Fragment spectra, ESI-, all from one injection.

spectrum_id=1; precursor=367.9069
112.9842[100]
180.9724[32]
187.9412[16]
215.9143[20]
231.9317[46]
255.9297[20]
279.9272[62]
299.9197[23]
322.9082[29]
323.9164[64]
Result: Likely inorganic or metal-containing ion. (p = 0.80). tR 35.5 min. Energy setting: 21.5.

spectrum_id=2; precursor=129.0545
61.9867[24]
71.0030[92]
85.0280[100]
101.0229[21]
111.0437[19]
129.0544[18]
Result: No confident formula. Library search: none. The spectrum may be mixed. tR 35.5 min. Energy setting: 21.5.

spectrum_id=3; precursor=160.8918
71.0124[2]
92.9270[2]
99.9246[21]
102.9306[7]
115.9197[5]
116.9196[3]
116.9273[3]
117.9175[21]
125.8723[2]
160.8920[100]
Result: Likely inorganic or metal-containing ion. (p = 0.80) The spectrum may be mixed. tR 35.5 min. Energy setting: 21.5.

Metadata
Species: Solanum lycopersicum
Acquired on: Thermo Q Exactive Plus Orbitrap
Study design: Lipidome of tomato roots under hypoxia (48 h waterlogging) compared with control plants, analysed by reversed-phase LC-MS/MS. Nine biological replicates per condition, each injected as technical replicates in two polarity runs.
Sample: strain: Moneymaker; extract: isopropanol/chloroform/methanol lipid extraction; method: C30 reversed phase, negative mode; treatment: hypoxia (48 h waterlogging); material: roots
Title: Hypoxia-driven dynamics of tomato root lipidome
